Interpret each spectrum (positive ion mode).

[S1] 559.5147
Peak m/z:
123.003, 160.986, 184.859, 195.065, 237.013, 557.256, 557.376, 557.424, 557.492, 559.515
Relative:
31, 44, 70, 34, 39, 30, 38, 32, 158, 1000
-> Reads as inorganic or metal-containing ion. This scan alone may not settle the call. Confidence 0.74. Retention time: 7.5 min.

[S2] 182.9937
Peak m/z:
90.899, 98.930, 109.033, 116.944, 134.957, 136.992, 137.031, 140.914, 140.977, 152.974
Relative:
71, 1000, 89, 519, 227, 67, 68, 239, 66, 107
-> Reads as inorganic or metal-containing ion. Confidence 0.80. Retention time: 9.8 min.

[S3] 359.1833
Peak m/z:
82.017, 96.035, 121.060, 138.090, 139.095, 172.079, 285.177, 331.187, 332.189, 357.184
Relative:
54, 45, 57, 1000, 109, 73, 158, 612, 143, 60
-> Precursor loses CO to 331.187. Retention time: 4.3 min.

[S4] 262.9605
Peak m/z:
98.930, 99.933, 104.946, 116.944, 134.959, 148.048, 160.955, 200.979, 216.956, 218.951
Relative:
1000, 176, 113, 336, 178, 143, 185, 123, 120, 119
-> Reads as inorganic or metal-containing ion. Confidence 0.80. Retention time: 9.6 min.

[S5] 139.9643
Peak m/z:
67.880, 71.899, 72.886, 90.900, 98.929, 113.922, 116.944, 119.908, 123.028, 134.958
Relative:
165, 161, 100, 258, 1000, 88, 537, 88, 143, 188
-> Reads as inorganic or metal-containing ion. Confidence 0.80. Retention time: 9.7 min.

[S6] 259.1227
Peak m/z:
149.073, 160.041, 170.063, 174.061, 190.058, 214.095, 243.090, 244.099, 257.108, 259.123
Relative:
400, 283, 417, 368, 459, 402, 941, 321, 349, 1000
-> Ion formula probably C18H15N2+. Much of the strong signal is not assigned to this ion. Retention time: 3.6 min.

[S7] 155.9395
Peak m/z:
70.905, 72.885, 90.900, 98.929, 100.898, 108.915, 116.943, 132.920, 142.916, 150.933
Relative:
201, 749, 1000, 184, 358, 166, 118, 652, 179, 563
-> Reads as inorganic or metal-containing ion. Confidence 0.80. Retention time: 9.7 min.

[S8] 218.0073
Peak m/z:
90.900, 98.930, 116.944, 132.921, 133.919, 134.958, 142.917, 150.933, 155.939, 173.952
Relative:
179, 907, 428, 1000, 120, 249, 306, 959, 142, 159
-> Reads as inorganic or metal-containing ion. Confidence 0.80. Retention time: 9.7 min.

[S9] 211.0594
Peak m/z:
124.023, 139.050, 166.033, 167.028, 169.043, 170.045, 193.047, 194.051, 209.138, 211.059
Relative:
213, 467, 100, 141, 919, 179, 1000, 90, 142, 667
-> Fragments with one fitting formula: 139.050 C6H7N2O2+. Retention time: 4.1 min.

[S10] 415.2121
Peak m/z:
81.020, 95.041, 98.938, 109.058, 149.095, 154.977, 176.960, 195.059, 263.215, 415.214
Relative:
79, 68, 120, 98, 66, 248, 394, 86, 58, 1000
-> Ion formula probably C24H31O6+. Another ion of the same compound would help confirm this. Retention time: 5.4 min.

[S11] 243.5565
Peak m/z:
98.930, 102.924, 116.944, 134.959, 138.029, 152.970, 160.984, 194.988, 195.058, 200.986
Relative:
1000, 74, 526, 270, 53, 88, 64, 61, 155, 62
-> Reads as inorganic or metal-containing ion. Confidence 0.80. Retention time: 10.0 min.

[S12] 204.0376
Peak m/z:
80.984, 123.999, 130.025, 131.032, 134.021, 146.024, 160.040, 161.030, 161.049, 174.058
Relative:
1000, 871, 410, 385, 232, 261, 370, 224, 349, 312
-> Precursor loses HNCO to 161.030. Retention time: 3.6 min.

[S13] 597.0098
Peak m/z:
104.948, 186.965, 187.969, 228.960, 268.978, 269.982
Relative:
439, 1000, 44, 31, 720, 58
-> Reads as inorganic or metal-containing ion. Confidence 0.80. Retention time: 9.4 min.

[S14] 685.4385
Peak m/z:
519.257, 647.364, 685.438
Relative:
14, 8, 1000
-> Ion formula probably C42H63NaO4P+. Another ion of the same compound would help confirm this. Retention time: 7.9 min.

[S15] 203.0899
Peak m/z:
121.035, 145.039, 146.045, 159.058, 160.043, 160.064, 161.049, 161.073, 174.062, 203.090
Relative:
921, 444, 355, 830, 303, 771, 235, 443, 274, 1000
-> No confident match or formula. Retention time: 3.8 min.

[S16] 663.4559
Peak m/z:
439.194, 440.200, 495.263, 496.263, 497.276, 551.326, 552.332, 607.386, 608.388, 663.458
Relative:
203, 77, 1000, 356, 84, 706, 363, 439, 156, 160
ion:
-, -, C30H40O4P+, -, -, C34H48O4P+, -, -, -, C42H64O4P+ (precursor)
-> Ion formula probably C42H64O4P+. Another ion of the same compound would help confirm this. Confidence 0.80. Retention time: 8.5 min.

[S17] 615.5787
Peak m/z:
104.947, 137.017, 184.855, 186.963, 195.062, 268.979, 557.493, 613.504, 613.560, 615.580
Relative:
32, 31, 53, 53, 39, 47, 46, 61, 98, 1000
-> Reads as inorganic or metal-containing ion. This scan alone may not settle the call. Confidence 0.78. Retention time: 7.5 min.

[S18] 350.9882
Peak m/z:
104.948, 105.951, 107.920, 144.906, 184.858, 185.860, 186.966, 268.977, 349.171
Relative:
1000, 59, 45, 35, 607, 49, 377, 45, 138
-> Reads as inorganic or metal-containing ion. Confidence 0.80. Retention time: 9.2 min.

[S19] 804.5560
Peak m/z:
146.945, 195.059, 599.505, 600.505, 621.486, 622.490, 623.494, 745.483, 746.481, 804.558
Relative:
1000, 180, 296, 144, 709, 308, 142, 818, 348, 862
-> Precursor loses C3H9N to 745.483. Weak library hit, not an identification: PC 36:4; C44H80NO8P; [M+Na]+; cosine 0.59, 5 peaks. Retention time: 6.3 min.

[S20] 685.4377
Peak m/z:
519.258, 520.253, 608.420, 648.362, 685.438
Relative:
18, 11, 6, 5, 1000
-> Ion formula probably C42H63NaO4P+. Another ion of the same compound would help confirm this. Retention time: 7.9 min.

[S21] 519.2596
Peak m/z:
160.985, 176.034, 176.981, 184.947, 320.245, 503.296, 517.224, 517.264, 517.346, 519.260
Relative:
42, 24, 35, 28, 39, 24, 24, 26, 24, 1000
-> Ion formula probably C26H40NaO9+. This scan alone may not settle the call. Retention time: 8.8 min.

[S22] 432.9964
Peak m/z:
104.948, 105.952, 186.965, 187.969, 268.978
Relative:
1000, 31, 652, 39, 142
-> Reads as inorganic or metal-containing ion. Confidence 0.80. Retention time: 9.4 min.

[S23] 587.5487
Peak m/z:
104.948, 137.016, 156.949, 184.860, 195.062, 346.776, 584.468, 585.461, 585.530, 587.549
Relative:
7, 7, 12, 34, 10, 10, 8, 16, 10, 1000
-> Reads as inorganic or metal-containing ion. This scan alone may not settle the call. Confidence 0.78. Retention time: 7.0 min.

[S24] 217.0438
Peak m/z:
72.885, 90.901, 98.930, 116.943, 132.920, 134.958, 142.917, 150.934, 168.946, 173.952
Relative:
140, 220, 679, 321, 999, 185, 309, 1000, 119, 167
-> Reads as inorganic or metal-containing ion. Confidence 0.80. Retention time: 10.0 min.

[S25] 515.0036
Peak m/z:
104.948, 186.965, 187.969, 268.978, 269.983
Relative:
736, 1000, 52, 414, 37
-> Reads as inorganic or metal-containing ion. Confidence 0.80. Retention time: 9.4 min.

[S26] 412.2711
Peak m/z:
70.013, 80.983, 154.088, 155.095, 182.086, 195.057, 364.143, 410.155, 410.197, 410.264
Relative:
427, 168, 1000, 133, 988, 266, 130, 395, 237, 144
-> Ion formula probably C22H38NO6+. Much of the strong signal is not assigned to this ion. Retention time: 3.8 min.

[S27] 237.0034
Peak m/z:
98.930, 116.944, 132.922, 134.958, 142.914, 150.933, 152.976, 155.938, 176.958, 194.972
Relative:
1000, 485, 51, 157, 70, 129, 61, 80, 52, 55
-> Reads as inorganic or metal-containing ion. Confidence 0.80. Retention time: 9.9 min.

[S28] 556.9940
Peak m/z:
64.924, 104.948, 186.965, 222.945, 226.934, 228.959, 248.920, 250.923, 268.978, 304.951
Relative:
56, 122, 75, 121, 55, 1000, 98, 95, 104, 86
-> Reads as inorganic or metal-containing ion. Confidence 0.80. Retention time: 9.5 min.

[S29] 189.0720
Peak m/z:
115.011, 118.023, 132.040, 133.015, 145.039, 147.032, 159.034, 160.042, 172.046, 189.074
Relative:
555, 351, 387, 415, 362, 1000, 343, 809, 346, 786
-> Precursor loses NH3 to 172.046. Retention time: 3.5 min.

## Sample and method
Organism: Paenibacillus peoriae
Mass spectrometer: impact HD
Sample metadata: material: ground coffee culture extract; time: day 1; extract: 50% methanol in water
Title: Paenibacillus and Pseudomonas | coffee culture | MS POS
